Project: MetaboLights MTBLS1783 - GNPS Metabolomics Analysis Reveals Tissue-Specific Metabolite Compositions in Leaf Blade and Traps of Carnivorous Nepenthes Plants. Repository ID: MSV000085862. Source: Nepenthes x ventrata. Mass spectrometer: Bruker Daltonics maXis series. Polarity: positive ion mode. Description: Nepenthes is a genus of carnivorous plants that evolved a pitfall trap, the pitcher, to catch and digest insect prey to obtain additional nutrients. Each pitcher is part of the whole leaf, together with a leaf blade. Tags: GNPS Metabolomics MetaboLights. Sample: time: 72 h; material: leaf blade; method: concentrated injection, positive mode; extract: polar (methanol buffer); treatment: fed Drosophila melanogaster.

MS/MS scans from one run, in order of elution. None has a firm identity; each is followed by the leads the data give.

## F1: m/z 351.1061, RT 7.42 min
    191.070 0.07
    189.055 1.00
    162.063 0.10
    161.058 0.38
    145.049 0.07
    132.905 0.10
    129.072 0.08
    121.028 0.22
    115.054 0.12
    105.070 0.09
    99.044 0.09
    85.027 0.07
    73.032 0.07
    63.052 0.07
Likely formula C17H18O8 ([M+H]+, ion C17H19O8+). A better scan would help confirm this.
Annotated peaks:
  99.044: C5H7O2+
  105.070: C8H9+
  115.054: C9H7+
  121.028: C7H5O2+
  145.049: C6H9O4+
  189.055: C11H9O3+ (C6H10O5 lost)
  191.070: C11H11O3+ (C6H8O5 lost)

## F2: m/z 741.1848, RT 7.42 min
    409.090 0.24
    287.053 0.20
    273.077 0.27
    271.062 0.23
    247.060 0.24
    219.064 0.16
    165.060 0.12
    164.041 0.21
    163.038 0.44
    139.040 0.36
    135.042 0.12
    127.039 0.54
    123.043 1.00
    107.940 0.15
Tentative composition C32H37O20+.
Annotated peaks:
  123.043: C7H7O2+
  127.039: C6H7O3+
  139.040: C7H7O3+
  163.038: C9H7O3+
  219.064: C12H11O4+
  247.060: C13H11O5+
  273.077: C15H13O5+
  287.053: C15H11O6+
  409.090: C22H17O8+

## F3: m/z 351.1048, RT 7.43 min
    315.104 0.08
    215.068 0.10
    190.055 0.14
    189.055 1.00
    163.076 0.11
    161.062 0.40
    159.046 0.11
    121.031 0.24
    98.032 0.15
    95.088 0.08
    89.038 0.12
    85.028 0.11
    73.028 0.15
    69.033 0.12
Tentative composition C17H19O8+. A better scan would help confirm this.
Annotated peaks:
  69.033: C4H5O+
  73.028: C3H5O2+
  85.028: C4H5O2+
  89.038: C7H5+
  163.076: C10H11O2+ (C7H8O6 lost)
  189.055: C11H9O3+ (C6H10O5 lost)

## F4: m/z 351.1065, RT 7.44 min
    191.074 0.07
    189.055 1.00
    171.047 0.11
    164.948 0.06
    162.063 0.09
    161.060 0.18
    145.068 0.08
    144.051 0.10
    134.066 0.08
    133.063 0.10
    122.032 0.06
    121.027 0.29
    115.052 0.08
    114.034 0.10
Tentative composition C17H19O8+. A better scan would help confirm this.
Annotated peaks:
  161.060: C10H9O2+ (C7H10O6 lost)
  189.055: C11H9O3+ (C6H10O5 lost)

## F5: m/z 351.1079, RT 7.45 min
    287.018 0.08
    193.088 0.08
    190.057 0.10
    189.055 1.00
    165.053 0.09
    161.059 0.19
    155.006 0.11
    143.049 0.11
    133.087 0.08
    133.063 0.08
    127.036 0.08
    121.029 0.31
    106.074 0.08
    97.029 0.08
Tentative composition C17H19O8+. A better scan would help confirm this.
Annotated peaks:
  121.029: C7H5O2+
  143.049: C10H7O+
  161.059: C10H9O2+ (C7H10O6 lost)
  165.053: C9H9O3+ (C8H10O5 lost)
  189.055: C11H9O3+ (C6H10O5 lost)

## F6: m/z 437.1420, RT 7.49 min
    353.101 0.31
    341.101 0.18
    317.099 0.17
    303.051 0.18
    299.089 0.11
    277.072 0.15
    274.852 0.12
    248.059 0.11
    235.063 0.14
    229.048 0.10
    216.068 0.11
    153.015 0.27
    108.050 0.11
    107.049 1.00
Tentatively Nothofagin, O=C(CCc1ccc(O)cc1)c1c(O)cc(O)c(C2OC(CO)C(O)C(O)C2O)c1O or a related isomer (C21H24O10, [M+H]+).
Structure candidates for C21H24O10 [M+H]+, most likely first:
  0.19 Nothofagin, O=C(CCc1ccc(O)cc1)c1c(O)cc(O)c(C2OC(CO)C(O)C(O)C2O)c1O
  0.07 Phloridzin, O=C(CCc1ccc(O)cc1)c1c(O)cc(O)cc1OC1OC(CO)C(O)C(O)C1O
  0.74 something else
Annotated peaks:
  107.049: C7H7O+
  229.048: C13H9O4+
  277.072: C14H13O6+ (C7H12O4 lost)
  303.051: C15H11O7+ (C6H14O3 lost)
  341.101: C19H17O6+ (C2H8O4 lost)
  353.101: C20H17O6+ (CH8O4 lost)

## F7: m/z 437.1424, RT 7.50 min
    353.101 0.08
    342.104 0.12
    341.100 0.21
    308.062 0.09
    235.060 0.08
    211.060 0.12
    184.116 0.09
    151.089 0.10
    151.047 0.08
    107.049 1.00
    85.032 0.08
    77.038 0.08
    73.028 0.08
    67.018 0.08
Tentatively Nothofagin, O=C(CCc1ccc(O)cc1)c1c(O)cc(O)c(C2OC(CO)C(O)C(O)C2O)c1O or a related isomer (C21H24O10, [M+H]+).
Structure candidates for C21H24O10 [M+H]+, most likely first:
  0.25 Phloridzin, O=C(CCc1ccc(O)cc1)c1c(O)cc(O)cc1OC1OC(CO)C(O)C(O)C1O
  0.13 Nothofagin, O=C(CCc1ccc(O)cc1)c1c(O)cc(O)c(C2OC(CO)C(O)C(O)C2O)c1O
  0.06 O=C(CCc1ccc(O)cc1)c1c(O)cc(O)cc1OOC1COC(CO)C(O)C1O
  0.03 O=C(CCc1ccc(O)cc1)c1c(O)cc(O)cc1OC1OC(O)C(O)C(CO)C1O
  0.53 something else
Annotated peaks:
  67.018: C4H3O+
  73.028: C3H5O2+
  77.038: C6H5+
  107.049: C7H7O+
  211.060: C10H11O5+
  235.060: C12H11O5+
  341.100: C19H17O6+ (C2H8O4 lost)
  353.101: C20H17O6+ (CH8O4 lost)

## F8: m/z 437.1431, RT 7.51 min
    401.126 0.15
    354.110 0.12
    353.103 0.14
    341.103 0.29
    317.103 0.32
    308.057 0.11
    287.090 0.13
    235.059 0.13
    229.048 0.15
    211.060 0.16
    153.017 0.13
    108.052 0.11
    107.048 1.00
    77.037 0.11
Tentatively Nothofagin, O=C(CCc1ccc(O)cc1)c1c(O)cc(O)c(C2OC(CO)C(O)C(O)C2O)c1O (C21H24O10, [M+H]+).
Structure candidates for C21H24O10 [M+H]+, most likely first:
  0.61 Nothofagin, O=C(CCc1ccc(O)cc1)c1c(O)cc(O)c(C2OC(CO)C(O)C(O)C2O)c1O
  0.04 Phloridzin, O=C(CCc1ccc(O)cc1)c1c(O)cc(O)cc1OC1OC(CO)C(O)C(O)C1O
  0.35 something else
Annotated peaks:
  107.048: C7H7O+
  153.017: C7H5O4+
  211.060: C10H11O5+
  229.048: C13H9O4+
  235.059: C12H11O5+
  287.090: C16H15O5+ (C5H10O5 lost)
  317.103: C17H17O6+ (C4H8O4 lost)
  341.103: C19H17O6+ (C2H8O4 lost)
  353.103: C20H17O6+ (CH8O4 lost)
  354.110: C20H18O6+•
